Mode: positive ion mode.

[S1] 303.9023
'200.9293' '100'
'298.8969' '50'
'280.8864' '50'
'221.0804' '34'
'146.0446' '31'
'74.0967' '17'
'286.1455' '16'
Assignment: Likely inorganic or metal-containing ion. (p = 0.80). Observed at 53 s.

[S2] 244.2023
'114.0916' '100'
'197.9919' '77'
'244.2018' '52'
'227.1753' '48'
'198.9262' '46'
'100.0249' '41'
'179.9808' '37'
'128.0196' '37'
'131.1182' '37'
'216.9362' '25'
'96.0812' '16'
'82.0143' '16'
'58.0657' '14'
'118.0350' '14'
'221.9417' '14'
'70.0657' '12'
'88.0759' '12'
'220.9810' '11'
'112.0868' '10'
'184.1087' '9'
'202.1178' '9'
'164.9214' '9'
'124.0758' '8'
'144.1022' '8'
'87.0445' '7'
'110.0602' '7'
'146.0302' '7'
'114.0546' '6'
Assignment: Best ion formula, uncertain: C12H26N3O2+. Observed at 54 s.

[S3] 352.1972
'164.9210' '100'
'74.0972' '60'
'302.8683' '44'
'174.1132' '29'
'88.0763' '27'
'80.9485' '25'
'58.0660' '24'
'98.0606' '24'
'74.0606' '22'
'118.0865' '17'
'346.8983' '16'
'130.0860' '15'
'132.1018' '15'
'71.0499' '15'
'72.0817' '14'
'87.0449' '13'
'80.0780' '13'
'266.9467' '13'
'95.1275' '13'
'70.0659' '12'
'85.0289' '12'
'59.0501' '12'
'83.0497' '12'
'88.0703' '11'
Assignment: C15H30NO8+; most likely C15H29NO8 as [M+H]+. No structure assigned. (p = 0.81). Observed at 54 s.
Peak assignments: 58.0660 C3H8N+; 59.0501 C3H7O+; 70.0659 C4H8N+; 71.0499 C4H7O+; 72.0817 C4H10N+; 74.0606 C3H8NO+; 74.0972 C4H12N+; 83.0497 C5H7O+; 85.0289 C4H5O2+; 87.0449 C4H7O2+; 88.0763 C4H10NO+; 98.0606 C5H8NO+; 118.0865 C5H12NO2+; 130.0860 C6H12NO2+; 132.1018 C6H14NO2+; 174.1132 C8H16NO3+ (loss of C7H14O5)
Candidates for C15H29NO8 [M+H]+, with the chance of each: COC1OC(C)C(OC2OC(C)C(O)C(O)C2O)C(N(C)C)C1O (in silico), p=10%; COC1OC(C)C(O)C(O)C1OC1OC(C)C(O)C(N(C)C)C1O (in silico), p=3%; none of these, p=87%

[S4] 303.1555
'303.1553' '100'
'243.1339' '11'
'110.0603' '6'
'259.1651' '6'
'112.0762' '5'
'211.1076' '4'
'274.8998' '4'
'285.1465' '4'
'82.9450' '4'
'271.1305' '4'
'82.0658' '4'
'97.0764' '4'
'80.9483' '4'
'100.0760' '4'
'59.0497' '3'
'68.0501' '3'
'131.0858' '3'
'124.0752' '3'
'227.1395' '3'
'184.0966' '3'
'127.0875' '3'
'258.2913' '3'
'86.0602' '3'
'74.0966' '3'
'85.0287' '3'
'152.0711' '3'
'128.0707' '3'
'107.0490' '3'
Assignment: Best ion formula, uncertain: C13H23N2O6+. (p = 0.84). Observed at 54 s.
Peak assignments: 59.0497 C3H7O+; 68.0501 C4H6N+; 74.0966 C4H12N+; 82.0658 C5H8N+; 85.0287 C4H5O2+; 86.0602 C4H8NO+; 97.0764 C5H9N2+; 100.0760 C5H10NO+; 107.0490 C7H7O+ (loss of C6H16N2O5); 110.0603 C6H8NO+ (loss of C7H15NO5); 112.0762 C6H10NO+ (loss of C7H13NO5); 124.0752 C7H10NO+ (loss of C6H13NO5); 127.0875 C6H11N2O+ (loss of C7H12O5); 128.0707 C6H10NO2+ (loss of C7H13NO4); 131.0858 C10H11+ (loss of C3H12N2O6); 152.0711 C8H10NO2+ (loss of C5H13NO4); 184.0966 C9H14NO3+ (loss of C4H9NO3); 211.1076 C10H15N2O3+ (loss of C3H8O3); 227.1395 C11H19N2O3+ (loss of C2H4O3); 243.1339 C11H19N2O4+ (loss of C2H4O2); 259.1651 C12H23N2O4+ (loss of CO2); 271.1305 C12H19N2O5+ (loss of CH4O); 303.1553 C13H23N2O6+ (precursor)

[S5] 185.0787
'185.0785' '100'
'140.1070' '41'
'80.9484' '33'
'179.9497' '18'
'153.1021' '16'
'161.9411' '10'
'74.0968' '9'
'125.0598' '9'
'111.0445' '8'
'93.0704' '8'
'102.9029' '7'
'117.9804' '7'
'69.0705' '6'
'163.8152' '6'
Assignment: Fragments with one fitting formula: 111.0445 C6H7O2+, 69.0705 C5H9+. No formula scored well. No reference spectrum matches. Observed at 55 s.

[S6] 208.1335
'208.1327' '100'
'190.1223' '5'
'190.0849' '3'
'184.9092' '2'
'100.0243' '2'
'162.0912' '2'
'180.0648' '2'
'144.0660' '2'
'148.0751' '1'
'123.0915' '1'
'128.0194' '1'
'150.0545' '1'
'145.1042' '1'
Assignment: Best ion formula, uncertain: C12H18NO2+. Observed at 56 s.

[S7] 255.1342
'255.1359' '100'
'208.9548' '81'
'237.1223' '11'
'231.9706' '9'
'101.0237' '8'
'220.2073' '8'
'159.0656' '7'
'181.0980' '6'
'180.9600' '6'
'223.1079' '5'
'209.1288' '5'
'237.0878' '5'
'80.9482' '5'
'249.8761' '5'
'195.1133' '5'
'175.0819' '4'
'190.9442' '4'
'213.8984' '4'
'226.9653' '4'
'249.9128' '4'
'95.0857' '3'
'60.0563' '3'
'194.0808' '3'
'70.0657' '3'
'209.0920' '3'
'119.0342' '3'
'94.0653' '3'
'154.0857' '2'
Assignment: Fragments with one fitting formula: 159.0656 C7H11O4+, 101.0237 C4H5O3+. No formula scored well. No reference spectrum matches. Observed at 56 s.

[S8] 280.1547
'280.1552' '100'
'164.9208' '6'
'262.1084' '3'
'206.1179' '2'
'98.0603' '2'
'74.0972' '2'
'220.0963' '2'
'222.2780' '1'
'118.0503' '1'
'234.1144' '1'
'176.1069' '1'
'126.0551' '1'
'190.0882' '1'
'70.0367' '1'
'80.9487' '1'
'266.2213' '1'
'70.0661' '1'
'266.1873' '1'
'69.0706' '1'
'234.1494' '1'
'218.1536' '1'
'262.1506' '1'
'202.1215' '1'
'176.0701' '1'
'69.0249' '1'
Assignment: The ion is C15H22NO4+. This scan alone may not settle the call. Observed at 56 s.

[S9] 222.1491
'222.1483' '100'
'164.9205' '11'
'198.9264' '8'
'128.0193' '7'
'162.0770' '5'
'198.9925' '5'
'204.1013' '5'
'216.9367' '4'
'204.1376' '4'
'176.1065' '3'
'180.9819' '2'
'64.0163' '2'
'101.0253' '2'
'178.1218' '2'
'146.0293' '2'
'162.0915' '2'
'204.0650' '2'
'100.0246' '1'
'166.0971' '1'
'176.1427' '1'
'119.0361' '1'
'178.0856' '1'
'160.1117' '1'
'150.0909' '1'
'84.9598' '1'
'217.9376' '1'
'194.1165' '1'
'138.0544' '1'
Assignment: Best ion formula, uncertain: C13H20NO2+. This ion alone may not settle the call. Observed at 56 s.

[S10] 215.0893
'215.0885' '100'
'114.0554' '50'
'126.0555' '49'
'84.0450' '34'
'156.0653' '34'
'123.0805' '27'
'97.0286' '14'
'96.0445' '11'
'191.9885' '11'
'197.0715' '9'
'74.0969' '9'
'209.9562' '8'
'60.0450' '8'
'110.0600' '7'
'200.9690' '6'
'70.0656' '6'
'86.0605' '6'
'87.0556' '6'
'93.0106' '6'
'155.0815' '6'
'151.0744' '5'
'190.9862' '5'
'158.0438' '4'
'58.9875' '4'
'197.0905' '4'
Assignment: Precursor loses CH2O2 + H2O to 151.0744. Fragments with one fitting formula: 110.0600 C6H8NO+, 96.0445 C5H6NO+, 87.0556 C3H7N2O+, 86.0605 C4H8NO+, 84.0450 C4H6NO+, 70.0656 C4H8N+, 60.0450 C2H6NO+. Often a marker: 84.0450 (glutamate or glutamine fragment); isomers are possible. No formula scored well. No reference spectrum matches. Observed at 57 s.

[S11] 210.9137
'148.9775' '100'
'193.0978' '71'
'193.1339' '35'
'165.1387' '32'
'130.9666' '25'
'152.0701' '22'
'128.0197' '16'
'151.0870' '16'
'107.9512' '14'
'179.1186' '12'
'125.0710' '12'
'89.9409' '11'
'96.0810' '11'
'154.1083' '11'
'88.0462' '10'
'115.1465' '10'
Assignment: No formula scored well. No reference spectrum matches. Observed at 58 s.

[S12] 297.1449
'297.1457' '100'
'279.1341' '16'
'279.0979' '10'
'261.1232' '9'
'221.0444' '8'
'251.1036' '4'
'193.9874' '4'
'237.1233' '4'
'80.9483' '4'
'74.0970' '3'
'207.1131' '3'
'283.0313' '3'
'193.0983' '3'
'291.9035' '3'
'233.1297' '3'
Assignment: Best ion formula, uncertain: C14H21N2O5+. This scan alone may not settle the call. (p = 0.70). Observed at 58 s.
Peak assignments: 74.0970 C4H12N+; 193.0983 C10H13N2O2+ (loss of C4H8O3); 207.1131 C11H15N2O2+ (loss of C3H6O3); 233.1297 C13H17N2O2+ (loss of CH2O2 + H2O); 237.1233 C12H17N2O3+ (loss of C2H4O2); 251.1036 C12H15N2O4+ (loss of C2H6O); 261.1232 C14H17N2O3+ (loss of 2 H2O); 279.1341 C14H19N2O4+ (loss of H2O); 297.1457 C14H21N2O5+ (precursor)

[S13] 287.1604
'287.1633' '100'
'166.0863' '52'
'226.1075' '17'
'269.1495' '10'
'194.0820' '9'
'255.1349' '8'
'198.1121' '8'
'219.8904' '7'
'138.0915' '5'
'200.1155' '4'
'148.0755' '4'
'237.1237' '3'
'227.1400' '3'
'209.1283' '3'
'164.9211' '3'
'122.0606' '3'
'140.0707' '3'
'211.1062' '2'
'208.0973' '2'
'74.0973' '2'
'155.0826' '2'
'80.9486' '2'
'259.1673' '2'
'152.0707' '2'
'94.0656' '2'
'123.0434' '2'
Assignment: Precursor loses H2O to 269.1495, CH4O to 255.1349. Ranked ion formulas (unconfirmed): C13H23N2O5+ (score 0.91, explains 58%). Top candidate: [M+H]+ of C13H22N2O5. Assuming C13H23N2O5+: peaks explained: 269.1495 C13H21N2O4+, 255.1349 C12H19N2O4+, 237.1237 C12H17N2O3+, 227.1400 C11H19N2O3+, 226.1075 C11H16NO4+, 209.1283 C11H17N2O2+, 198.1121 C10H16NO3+, 194.0820 C10H12NO3+, 166.0863 C9H12NO2+, 148.0755 C9H10NO+, 140.0707 C7H10NO2+, 138.0915 C8H12NO+, 122.0606 C7H8NO+. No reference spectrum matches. Observed at 59 s.

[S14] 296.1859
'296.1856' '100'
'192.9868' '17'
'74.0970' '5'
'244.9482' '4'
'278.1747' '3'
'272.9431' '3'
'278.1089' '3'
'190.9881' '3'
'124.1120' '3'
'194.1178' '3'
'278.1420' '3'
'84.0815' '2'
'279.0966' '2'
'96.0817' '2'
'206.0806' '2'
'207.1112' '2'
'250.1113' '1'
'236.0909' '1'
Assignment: Best ion formula, uncertain: C16H26NO4+. This scan alone may not settle the call. Observed at 59 s.

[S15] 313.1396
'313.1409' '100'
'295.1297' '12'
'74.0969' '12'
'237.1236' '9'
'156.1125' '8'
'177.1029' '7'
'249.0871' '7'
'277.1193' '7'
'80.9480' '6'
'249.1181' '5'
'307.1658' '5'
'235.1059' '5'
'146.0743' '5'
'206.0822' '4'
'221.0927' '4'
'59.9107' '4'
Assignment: Best ion formula, uncertain: C14H21N2O6+. This scan alone may not settle the call. (p = 0.79). Observed at 59 s.
Peak assignments: 74.0969 C4H12N+; 177.1029 C10H13N2O+ (loss of C4H8O5); 206.0822 C11H12NO3+ (loss of C3H9NO3); 221.0927 C11H13N2O3+ (loss of C3H8O3); 237.1236 C12H17N2O3+ (loss of C2H4O3); 249.0871 C12H13N2O4+ (loss of C2H8O2); 277.1193 C14H17N2O4+ (loss of 2 H2O); 295.1297 C14H19N2O5+ (loss of H2O); 313.1409 C14H21N2O6+ (precursor)

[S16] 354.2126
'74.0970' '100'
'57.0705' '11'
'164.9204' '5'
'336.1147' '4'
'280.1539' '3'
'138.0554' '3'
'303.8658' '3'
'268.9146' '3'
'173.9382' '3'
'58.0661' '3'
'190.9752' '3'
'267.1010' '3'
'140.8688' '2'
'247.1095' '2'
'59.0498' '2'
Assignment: Fragments with one fitting formula: 74.0970 C4H12N+, 57.0705 C4H9+. Ranked ion formulas (unconfirmed): C15H32NO8+ (score 0.38, explains 43%). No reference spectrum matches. Observed at 60 s.

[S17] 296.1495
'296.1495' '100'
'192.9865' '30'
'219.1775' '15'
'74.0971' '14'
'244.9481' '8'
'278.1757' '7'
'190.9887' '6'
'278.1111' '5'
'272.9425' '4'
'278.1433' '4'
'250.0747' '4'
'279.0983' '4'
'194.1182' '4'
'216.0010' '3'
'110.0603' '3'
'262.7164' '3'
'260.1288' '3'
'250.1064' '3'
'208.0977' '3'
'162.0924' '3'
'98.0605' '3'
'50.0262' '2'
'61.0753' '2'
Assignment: Best ion formula, uncertain: C15H22NO5+. This ion alone may not settle the call. Observed at 61 s.

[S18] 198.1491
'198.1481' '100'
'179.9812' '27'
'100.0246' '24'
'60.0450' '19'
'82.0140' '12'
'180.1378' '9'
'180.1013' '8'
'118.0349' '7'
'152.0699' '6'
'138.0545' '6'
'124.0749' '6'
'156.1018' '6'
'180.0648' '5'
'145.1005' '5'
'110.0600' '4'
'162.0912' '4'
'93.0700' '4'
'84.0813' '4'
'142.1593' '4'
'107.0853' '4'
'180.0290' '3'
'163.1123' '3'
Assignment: Best ion formula, uncertain: C11H20NO2+. May be an in-source fragment. Observed at 63 s.

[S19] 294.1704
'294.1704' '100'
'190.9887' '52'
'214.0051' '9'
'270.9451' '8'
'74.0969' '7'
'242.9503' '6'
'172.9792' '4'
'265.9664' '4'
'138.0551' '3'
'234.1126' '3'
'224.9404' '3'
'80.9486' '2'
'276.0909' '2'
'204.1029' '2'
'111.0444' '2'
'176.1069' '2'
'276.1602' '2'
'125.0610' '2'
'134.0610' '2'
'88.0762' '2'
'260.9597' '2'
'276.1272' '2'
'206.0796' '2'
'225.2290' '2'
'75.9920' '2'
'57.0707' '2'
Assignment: Fragments with one fitting formula: 138.0551 C7H8NO2+, 74.0969 C4H12N+. No formula scored well. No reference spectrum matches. Observed at 64 s.

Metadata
Source given for the study: environmental samples
Instrument: Q Exactive
Material: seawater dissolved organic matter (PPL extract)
Method: LC-MS/MS positive mode, Q Exactive
Setting: CTD cast seawater
Study: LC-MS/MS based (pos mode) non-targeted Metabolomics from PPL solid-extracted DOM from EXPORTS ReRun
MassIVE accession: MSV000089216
